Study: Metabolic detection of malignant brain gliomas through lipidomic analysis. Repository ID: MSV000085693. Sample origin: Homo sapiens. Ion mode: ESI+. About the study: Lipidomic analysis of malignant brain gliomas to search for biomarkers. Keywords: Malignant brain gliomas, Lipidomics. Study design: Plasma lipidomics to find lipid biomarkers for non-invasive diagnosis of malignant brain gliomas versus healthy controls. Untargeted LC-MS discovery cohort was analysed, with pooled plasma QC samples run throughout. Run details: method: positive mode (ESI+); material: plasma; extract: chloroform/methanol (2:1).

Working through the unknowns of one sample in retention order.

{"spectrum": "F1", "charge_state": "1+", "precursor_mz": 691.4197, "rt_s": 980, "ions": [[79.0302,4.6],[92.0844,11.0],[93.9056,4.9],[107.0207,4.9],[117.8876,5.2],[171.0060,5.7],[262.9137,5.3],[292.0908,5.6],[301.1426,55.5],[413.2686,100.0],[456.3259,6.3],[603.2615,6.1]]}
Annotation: Tentative composition C40H60NaO8+. (p = 0.71).
Peaks:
413.2686 C24H38NaO4+
301.1426 C16H22NaO4+
Candidates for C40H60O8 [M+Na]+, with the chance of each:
CCC(C)C(=O)c1c(O)c(CC=C(C)C)c(O)c(C(CCCCC(C)C)c2c(O)c(CC=C(C)C)c(O)c(C(O)C(C)CC)c2O)c1O (in silico), p=13%
none of these, p=87%

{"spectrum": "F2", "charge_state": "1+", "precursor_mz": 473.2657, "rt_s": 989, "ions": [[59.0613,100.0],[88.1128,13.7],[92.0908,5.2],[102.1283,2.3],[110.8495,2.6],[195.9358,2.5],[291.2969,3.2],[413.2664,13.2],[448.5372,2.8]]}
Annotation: Tentative formulas, best first: C26H37N2O6+ (65% of fragment height). If C26H37N2O6+: main product ions: 88.1128 C5H14N+, 59.0613 C2H7N2+. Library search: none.

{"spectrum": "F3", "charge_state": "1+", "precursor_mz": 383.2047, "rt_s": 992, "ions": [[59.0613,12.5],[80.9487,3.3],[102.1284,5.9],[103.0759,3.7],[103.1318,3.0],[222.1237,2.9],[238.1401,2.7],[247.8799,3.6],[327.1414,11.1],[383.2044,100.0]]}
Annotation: Tentative composition C18H32NaO7+. A better scan would help confirm this.

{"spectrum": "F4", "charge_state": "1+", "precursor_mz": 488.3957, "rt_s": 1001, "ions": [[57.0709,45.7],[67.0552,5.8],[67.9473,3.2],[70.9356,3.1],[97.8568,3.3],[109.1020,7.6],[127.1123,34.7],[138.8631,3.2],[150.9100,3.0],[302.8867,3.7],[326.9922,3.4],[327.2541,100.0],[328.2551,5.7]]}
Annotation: Tentative composition C27H54NO6+.
Peaks:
327.2541 C19H35O4+ (loss of C8H19NO2)
127.1123 C8H15O+
109.1020 C8H13+
67.0552 C5H7+
57.0709 C4H9+

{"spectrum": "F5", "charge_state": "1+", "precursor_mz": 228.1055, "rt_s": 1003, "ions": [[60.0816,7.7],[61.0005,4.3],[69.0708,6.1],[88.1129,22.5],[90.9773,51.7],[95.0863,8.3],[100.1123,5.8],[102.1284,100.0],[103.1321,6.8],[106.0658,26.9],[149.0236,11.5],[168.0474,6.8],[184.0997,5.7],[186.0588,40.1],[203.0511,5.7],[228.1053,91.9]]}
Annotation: Neutral losses: C3H6 to 186.0588. Fragments with one fitting formula: 106.0658 C7H8N+, 102.1284 C6H16N+, 100.1123 C6H14N+, 95.0863 C7H11+, 88.1129 C5H14N+, 69.0708 C5H9+, 60.0816 C3H10N+. No formula scored well. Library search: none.

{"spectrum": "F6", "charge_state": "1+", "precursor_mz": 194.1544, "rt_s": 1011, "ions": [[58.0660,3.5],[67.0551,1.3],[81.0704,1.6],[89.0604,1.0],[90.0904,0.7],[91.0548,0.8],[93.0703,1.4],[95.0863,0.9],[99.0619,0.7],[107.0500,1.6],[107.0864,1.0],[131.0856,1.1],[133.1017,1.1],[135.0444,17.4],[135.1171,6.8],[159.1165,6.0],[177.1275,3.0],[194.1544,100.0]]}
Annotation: C12H20NO+; most likely C12H19NO as [M+H]+. No structure assigned.

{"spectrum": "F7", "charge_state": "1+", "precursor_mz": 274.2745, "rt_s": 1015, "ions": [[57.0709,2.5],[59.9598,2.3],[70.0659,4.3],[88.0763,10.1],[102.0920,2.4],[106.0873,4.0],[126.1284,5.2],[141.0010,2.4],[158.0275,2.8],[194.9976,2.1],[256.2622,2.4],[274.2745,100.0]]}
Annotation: [M+H]+ of C16H35NO2; a weak lead is Lauryldiethanolamine, CCCCCCCCCCCCN(CCO)CCO or something close to it. (p = 0.53).
Peaks:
274.2745 C16H36NO2+ (precursor)
126.1284 C8H16N+ (loss of C8H20O2)
106.0873 C4H12NO2+ (loss of C12H24)
102.0920 C5H12NO+ (loss of C11H24O)
88.0763 C4H10NO+ (loss of C12H26O)
70.0659 C4H8N+
57.0709 C4H9+
Candidates, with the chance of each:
Lauryldiethanolamine, CCCCCCCCCCCCN(CCO)CCO as [M+H]+, p=39%
Palmitic acid, CCCCCCCCCCCCCCCC(=O)O as [M+NH4]+, p=3%
none of these, p=58%

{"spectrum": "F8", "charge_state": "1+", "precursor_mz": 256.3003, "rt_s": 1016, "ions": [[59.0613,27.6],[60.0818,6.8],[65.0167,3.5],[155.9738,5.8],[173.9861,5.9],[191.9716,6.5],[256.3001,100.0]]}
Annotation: Ion formula C17H38N+; adduct and structure open.

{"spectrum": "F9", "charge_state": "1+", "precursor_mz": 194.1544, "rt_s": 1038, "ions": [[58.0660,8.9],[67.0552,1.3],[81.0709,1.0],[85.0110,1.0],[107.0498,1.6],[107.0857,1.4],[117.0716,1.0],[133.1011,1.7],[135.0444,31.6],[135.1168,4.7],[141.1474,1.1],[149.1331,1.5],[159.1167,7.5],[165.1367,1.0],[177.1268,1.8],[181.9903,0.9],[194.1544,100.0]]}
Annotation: C12H20NO+; most likely C12H19NO as [M+H]+. No structure assigned.

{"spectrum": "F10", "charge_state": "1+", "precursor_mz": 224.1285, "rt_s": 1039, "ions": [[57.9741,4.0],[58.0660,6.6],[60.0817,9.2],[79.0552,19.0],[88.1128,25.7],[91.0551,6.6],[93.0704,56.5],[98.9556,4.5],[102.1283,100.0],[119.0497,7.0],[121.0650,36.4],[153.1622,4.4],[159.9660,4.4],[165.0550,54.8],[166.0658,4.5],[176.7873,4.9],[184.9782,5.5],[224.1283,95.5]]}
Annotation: Ion formula C12H18NO3+; adduct and structure open. (p = 1.00).
Peaks:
224.1283 C12H18NO3+ (precursor)
165.0550 C9H9O3+ (loss of C3H9N)
121.0650 C8H9O+ (loss of C4H9NO2)
119.0497 C8H7O+ (loss of C4H11NO2)
93.0704 C7H9+ (loss of C5H9NO3)
91.0551 C7H7+ (loss of C5H11NO3)
88.1128 C5H14N+ (loss of C7H4O3)
79.0552 C6H7+ (loss of C6H11NO3)
60.0817 C3H10N+ (loss of C9H8O3)
58.0660 C3H8N+ (loss of C9H10O3)
